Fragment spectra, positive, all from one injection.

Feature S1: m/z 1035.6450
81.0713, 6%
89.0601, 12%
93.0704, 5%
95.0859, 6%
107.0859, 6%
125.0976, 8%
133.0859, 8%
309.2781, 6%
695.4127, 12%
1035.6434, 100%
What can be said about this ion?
Small ions: 133.0859 C6H13O3+, 107.0859 C8H11+, 95.0859 C7H11+, 93.0704 C7H9+, 89.0601 C4H9O2+. No formula scored well. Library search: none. Elutes at 322 s.

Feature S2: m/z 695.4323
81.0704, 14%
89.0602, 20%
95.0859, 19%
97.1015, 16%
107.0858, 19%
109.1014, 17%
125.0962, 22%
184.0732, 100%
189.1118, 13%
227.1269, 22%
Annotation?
Small ions: 109.1014 C8H13+, 107.0858 C8H11+, 97.1015 C7H13+, 95.0859 C7H11+, 89.0602 C4H9O2+, 81.0704 C6H9+. Ranked ion formulas (unconfirmed): C36H64NaO11+ (94% of fragment height). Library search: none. Elutes at 322 s.

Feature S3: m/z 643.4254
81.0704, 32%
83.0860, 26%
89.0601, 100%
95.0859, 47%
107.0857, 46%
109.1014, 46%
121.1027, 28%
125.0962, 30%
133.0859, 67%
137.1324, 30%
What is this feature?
Small ions: 137.1324 C10H17+, 133.0859 C6H13O3+, 109.1014 C8H13+, 107.0857 C8H11+, 95.0859 C7H11+, 89.0601 C4H9O2+, 83.0860 C6H11+, 81.0704 C6H9+. No formula scored well. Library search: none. Elutes at 322 s.

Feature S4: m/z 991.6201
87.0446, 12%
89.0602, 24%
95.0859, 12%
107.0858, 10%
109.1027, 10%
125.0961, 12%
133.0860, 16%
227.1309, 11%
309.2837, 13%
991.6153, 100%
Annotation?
Small ions: 133.0860 C6H13O3+, 107.0858 C8H11+, 95.0859 C7H11+, 89.0602 C4H9O2+, 87.0446 C4H7O2+. No formula scored well. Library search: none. Elutes at 323 s.

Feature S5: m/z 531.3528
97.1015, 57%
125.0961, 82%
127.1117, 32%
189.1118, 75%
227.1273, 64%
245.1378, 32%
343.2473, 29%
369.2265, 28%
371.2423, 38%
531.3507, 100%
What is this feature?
Ion formula probably C28H51O9+. Elutes at 323 s.
Peak assignments: 531.3507: precursor; 371.2423: C20H35O6+ (loss of C8H16O3); 369.2265: C20H33O6+ (loss of C8H18O3); 343.2473: C19H35O5+ (loss of C9H16O4); 245.1378: C12H21O5+; 227.1273: C12H19O4+; 189.1118: C9H17O4+; 127.1117: C8H15O+; 97.1015: C7H13+

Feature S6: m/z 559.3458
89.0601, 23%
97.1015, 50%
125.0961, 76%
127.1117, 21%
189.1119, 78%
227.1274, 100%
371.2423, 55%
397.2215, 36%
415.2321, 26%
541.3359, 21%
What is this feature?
Ion formula probably C29H51O10+. Elutes at 323 s.
Peak assignments: 541.3359: C29H49O9+ (loss of H2O); 415.2321: C21H35O8+ (loss of C8H16O2); 397.2215: C21H33O7+ (loss of C8H18O3); 371.2423: C20H35O6+ (loss of C9H16O4); 227.1274: C12H19O4+; 189.1119: C9H17O4+; 127.1117: C8H15O+; 97.1015: C7H13+; 89.0601: C4H9O2+

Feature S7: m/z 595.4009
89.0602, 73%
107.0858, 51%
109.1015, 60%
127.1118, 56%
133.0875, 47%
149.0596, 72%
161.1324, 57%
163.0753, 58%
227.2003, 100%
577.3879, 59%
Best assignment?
Small ions: 161.1324 C12H17+, 127.1118 C8H15O+, 109.1015 C8H13+, 107.0858 C8H11+, 89.0602 C4H9O2+. No formula scored well. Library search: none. Elutes at 323 s.

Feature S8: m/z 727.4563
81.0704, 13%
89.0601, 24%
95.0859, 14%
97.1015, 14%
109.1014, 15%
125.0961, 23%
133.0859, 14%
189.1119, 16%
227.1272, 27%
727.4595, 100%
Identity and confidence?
Ion formula probably C37H68NaO12+. This ion alone may not settle the call. Elutes at 325 s.
Peak assignments: 727.4595: precursor; 227.1272: C12H19O4+; 189.1119: C9H17O4+; 133.0859: C6H13O3+; 109.1014: C8H13+; 97.1015: C7H13+; 95.0859: C7H11+; 89.0601: C4H9O2+; 81.0704: C6H9+

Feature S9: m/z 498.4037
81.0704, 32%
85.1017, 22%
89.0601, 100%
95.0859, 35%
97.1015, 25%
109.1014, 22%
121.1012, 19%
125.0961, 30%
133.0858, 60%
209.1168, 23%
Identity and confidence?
Small ions: 133.0858 C6H13O3+, 109.1014 C8H13+, 97.1015 C7H13+, 95.0859 C7H11+, 89.0601 C4H9O2+, 85.1017 C6H13+, 81.0704 C6H9+. No formula scored well. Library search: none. Elutes at 325 s.

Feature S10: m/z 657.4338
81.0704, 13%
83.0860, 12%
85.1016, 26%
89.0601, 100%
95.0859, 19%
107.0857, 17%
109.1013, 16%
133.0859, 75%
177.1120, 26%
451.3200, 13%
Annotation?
Ranked ion formulas (unconfirmed): C39H61O8+ (96% of fragment height); C32H66O11P+ (96% of fragment height). Top candidate: [M+H]+ of C39H60O8. If C39H61O8+: fragment formulas: 451.3200 C30H43O3+, 109.1013 C8H13+, 107.0857 C8H11+, 95.0859 C7H11+, 85.1016 C6H13+, 83.0860 C6H11+, 81.0704 C6H9+. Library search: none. Elutes at 327 s.

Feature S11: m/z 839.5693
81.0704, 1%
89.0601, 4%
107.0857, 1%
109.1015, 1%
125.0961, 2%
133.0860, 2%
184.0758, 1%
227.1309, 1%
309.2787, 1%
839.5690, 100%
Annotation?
Small ions: 133.0860 C6H13O3+, 109.1015 C8H13+, 107.0857 C8H11+, 89.0601 C4H9O2+, 81.0704 C6H9+. No formula scored well. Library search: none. Elutes at 328 s.

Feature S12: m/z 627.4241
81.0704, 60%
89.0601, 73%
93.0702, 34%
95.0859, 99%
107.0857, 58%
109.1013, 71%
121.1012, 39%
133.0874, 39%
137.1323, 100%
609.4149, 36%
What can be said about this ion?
Ion formula probably C38H59O7+. Elutes at 328 s.
Peak assignments: 609.4149: C38H57O6+ (loss of H2O); 137.1323: C10H17+; 109.1013: C8H13+; 107.0857: C8H11+; 95.0859: C7H11+; 93.0702: C7H9+; 81.0704: C6H9+

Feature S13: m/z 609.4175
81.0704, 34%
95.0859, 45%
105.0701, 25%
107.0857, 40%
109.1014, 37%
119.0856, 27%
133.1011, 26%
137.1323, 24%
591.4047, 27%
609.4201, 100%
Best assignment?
Ranked ion formulas (unconfirmed): C31H61O11+ (91% of fragment height). Top candidate: [M+H]+ of C31H60O11. If C31H61O11+: main product ions: 137.1323 C10H17+, 133.1011 C10H13+, 119.0856 C9H11+, 109.1014 C8H13+, 107.0857 C8H11+, 105.0701 C8H9+, 95.0859 C7H11+, 81.0704 C6H9+. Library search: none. Elutes at 328 s.

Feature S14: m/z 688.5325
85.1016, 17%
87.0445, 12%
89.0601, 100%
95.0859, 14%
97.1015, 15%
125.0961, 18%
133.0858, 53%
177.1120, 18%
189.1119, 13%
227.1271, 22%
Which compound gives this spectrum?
Small ions: 133.0858 C6H13O3+, 97.1015 C7H13+, 95.0859 C7H11+, 89.0601 C4H9O2+, 87.0445 C4H7O2+, 85.1016 C6H13+. Ranked ion formulas (unconfirmed): C38H74NO9+ (97% of fragment height). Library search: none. Elutes at 330 s.

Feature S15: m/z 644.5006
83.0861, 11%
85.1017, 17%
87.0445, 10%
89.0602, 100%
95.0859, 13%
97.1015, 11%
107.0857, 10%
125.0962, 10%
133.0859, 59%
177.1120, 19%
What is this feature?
Small ions: 133.0859 C6H13O3+, 107.0857 C8H11+, 97.1015 C7H13+, 95.0859 C7H11+, 89.0602 C4H9O2+, 87.0445 C4H7O2+, 85.1017 C6H13+, 83.0861 C6H11+. No formula scored well. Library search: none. Elutes at 331 s.

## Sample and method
Source given for the study: environmental samples
MS platform: Q Exactive
Sample: extract: 50% ethanol swab; setting: roommates apartment; material: surface swab
Project: MS Human Habitat Group 4
